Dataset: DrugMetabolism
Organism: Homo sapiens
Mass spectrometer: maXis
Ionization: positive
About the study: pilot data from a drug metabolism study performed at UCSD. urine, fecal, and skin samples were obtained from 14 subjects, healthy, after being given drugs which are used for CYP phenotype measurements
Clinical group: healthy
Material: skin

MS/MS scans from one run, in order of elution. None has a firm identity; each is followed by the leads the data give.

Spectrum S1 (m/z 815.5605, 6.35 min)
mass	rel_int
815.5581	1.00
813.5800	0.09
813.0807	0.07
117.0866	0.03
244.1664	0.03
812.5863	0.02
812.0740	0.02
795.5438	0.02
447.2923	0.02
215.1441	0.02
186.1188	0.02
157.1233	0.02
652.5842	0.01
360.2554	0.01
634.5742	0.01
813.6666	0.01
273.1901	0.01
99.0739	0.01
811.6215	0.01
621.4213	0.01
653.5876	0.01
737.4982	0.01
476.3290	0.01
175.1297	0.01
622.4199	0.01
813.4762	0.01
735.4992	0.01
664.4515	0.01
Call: Ion formula probably C46H81NaO8P+. This ion alone may not settle the call.

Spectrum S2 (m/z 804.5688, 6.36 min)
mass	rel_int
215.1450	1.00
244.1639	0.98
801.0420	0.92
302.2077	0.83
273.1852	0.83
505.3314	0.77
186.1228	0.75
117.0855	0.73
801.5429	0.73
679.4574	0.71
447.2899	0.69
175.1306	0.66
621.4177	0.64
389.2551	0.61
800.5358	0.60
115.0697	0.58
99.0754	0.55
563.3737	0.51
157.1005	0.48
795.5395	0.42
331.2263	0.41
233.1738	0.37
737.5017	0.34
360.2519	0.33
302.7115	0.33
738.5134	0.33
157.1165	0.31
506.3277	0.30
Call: Ion formula probably C45H79N3O7P+. This ion alone may not settle the call.

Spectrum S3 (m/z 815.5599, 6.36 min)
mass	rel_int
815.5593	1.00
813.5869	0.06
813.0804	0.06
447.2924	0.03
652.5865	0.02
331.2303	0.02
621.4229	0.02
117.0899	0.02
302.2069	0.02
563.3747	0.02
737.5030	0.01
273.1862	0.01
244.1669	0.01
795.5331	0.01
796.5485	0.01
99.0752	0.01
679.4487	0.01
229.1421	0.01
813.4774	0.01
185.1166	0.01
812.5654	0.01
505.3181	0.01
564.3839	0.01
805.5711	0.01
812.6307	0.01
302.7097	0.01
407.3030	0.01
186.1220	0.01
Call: Ion formula probably C46H81NaO8P+. This ion alone may not settle the call.

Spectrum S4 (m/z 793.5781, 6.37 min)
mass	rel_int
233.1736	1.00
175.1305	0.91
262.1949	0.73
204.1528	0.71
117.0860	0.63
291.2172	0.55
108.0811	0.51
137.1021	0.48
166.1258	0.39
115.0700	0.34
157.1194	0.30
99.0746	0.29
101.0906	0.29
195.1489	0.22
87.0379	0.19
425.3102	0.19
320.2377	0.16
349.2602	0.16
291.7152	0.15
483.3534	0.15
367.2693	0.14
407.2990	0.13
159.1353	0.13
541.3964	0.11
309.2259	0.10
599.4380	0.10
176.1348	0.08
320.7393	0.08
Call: Ion formula probably C46H82O8P+. This ion alone may not settle the call.

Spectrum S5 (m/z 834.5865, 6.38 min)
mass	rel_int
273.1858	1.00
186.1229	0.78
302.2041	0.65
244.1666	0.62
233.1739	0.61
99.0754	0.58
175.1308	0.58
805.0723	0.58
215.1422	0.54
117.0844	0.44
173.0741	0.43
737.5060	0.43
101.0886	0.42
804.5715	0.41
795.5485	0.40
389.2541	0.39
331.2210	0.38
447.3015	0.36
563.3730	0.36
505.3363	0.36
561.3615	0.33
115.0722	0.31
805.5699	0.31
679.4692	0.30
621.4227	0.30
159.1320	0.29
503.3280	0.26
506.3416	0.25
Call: Ion formula probably C48H83NO8P+. The selected precursor is its M+2 isotope peak.

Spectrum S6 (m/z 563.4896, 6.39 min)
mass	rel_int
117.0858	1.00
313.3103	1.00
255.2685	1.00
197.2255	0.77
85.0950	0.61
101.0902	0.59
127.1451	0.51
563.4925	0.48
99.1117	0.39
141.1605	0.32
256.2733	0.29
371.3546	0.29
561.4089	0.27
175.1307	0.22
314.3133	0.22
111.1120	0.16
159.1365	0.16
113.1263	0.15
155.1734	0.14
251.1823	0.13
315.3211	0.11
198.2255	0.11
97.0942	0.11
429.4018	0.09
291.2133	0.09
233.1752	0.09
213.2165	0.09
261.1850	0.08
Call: Fragment formulas: 313.3103 C20H41O2+, 255.2685 C17H35O+, 197.2255 C14H29+, 175.1307 C9H19O3+. Ion C32H67O7+, likely [M+H]+ of C32H66O7; structure open. Much of the strong signal is not assigned to this ion.

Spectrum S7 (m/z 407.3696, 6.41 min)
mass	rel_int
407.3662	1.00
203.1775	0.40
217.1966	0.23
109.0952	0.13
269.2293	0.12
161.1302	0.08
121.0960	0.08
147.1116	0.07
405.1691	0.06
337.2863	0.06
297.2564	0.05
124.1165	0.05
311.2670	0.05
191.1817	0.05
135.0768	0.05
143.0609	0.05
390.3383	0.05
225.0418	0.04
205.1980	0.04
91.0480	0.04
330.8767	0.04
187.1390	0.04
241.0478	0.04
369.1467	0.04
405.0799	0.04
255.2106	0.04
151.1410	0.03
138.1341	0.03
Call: Composition C30H47+; not identified further. A better scan would help confirm this.

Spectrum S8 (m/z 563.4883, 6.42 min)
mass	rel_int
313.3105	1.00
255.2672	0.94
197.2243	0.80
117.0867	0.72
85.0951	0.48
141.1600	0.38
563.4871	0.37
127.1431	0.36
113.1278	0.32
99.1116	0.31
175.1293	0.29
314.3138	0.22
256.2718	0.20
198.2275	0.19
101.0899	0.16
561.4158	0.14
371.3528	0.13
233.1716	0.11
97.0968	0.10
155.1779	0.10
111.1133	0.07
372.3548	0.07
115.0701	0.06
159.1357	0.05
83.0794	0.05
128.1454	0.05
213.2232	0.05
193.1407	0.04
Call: Ion C32H67O7+, likely [M+H]+ of C32H66O7; structure open. Much of the strong signal is not assigned to this ion.

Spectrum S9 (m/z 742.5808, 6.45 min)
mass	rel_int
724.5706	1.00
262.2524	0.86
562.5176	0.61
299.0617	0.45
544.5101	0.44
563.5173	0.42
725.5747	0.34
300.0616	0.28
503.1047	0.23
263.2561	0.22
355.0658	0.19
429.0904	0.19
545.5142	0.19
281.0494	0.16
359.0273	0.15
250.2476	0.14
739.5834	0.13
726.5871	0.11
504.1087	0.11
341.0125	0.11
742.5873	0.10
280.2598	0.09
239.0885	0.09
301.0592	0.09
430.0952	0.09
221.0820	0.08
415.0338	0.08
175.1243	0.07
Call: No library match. Formula: undetermined. Losses from the precursor: H2O to 724.5706, C6H12O6 to 562.5176.

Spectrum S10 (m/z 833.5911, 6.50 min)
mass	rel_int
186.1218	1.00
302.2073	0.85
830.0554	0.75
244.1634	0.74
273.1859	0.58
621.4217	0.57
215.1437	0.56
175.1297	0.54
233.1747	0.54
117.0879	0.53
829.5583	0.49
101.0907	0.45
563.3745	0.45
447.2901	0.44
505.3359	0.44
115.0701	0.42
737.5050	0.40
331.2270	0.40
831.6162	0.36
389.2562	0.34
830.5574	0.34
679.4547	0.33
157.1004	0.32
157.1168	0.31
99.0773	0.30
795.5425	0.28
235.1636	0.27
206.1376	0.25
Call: Ion formula probably C48H83NO8P+. The selected precursor is its M+1 isotope peak.

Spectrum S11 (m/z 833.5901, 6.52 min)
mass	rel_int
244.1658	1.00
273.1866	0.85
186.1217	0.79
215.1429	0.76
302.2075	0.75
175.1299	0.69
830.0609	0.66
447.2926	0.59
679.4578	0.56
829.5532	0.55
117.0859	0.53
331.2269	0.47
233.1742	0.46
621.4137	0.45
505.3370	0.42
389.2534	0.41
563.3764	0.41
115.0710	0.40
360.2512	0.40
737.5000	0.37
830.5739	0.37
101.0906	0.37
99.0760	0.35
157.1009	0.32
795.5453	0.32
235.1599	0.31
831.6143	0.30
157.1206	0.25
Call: Tentatively the lipid PC 40:7 (C48H82NO8P, [M+H]+). The selected precursor is its M+1 isotope peak.

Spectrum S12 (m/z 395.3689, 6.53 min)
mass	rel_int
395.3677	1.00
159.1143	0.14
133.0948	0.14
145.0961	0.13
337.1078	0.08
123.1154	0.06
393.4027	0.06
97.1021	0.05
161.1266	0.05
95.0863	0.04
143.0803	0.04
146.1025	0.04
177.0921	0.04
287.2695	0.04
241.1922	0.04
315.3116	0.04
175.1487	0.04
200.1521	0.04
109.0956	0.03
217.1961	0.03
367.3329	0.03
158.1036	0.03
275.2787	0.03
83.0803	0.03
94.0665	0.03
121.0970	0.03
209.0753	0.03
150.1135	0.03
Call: Composition C29H47+; not identified further. A better scan would help confirm this.

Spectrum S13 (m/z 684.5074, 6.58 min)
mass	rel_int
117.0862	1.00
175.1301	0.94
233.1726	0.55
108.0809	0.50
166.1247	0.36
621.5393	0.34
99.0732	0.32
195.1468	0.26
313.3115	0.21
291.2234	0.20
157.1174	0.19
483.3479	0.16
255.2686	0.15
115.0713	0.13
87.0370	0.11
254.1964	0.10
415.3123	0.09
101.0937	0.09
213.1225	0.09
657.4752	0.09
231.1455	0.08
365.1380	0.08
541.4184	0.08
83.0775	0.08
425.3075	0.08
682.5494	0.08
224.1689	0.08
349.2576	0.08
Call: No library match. Formula: undetermined. Fragments with one fitting formula: 108.0809 C7H10N+.

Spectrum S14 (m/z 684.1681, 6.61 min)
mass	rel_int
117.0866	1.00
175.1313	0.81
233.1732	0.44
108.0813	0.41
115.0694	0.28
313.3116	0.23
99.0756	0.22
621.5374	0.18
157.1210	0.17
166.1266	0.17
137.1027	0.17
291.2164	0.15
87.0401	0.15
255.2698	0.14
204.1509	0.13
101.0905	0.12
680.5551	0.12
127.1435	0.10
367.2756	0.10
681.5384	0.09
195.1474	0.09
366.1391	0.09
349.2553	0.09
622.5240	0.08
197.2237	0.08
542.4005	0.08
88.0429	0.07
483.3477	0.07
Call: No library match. Formula: undetermined. Fragments with one fitting formula: 108.0813 C7H10N+.

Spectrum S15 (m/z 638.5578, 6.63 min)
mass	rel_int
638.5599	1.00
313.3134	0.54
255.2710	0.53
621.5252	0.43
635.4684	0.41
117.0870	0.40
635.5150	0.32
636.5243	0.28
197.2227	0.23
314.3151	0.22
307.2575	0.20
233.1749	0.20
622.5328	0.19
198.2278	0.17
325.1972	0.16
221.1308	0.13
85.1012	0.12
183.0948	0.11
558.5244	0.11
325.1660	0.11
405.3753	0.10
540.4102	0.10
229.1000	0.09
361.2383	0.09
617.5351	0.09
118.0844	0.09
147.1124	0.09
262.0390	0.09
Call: Ion formula probably C35H76NO8+. This ion alone may not settle the call.

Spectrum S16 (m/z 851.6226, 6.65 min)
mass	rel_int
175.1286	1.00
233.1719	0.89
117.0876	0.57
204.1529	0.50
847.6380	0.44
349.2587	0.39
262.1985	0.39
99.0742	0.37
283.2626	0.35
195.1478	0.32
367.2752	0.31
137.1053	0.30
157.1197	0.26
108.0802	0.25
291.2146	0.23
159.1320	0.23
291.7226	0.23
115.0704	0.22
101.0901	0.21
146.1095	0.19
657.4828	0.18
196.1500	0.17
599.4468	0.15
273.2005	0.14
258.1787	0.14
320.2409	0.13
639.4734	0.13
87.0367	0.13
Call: Ion formula probably C48H88N2O8P+. This ion alone may not settle the call.

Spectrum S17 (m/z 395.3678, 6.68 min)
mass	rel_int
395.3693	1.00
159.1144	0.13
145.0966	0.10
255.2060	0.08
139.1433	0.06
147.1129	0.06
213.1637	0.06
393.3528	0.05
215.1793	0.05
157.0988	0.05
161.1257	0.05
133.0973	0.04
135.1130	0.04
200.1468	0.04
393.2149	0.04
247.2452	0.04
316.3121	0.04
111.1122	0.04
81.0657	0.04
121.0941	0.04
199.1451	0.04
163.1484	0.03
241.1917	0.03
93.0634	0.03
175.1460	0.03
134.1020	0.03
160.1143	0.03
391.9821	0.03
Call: Ion formula probably C29H47+.

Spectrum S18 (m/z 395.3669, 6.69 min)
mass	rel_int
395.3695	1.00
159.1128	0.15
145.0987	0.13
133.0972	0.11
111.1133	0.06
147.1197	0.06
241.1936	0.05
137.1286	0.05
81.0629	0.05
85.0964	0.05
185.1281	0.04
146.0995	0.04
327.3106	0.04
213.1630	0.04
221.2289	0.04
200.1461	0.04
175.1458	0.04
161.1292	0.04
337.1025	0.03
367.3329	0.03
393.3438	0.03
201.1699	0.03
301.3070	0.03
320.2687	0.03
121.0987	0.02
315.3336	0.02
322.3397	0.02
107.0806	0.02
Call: Ion formula probably C29H47+. A better scan would help confirm this.

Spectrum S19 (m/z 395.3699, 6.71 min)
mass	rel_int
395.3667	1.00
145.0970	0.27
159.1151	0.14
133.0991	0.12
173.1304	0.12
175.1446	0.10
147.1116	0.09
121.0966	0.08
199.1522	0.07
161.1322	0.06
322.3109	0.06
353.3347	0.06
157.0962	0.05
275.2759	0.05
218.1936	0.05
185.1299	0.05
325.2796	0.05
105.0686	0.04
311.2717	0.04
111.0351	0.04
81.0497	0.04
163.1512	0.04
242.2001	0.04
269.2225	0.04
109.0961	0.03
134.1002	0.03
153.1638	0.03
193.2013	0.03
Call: Ion formula probably C29H47+. A better scan would help confirm this.
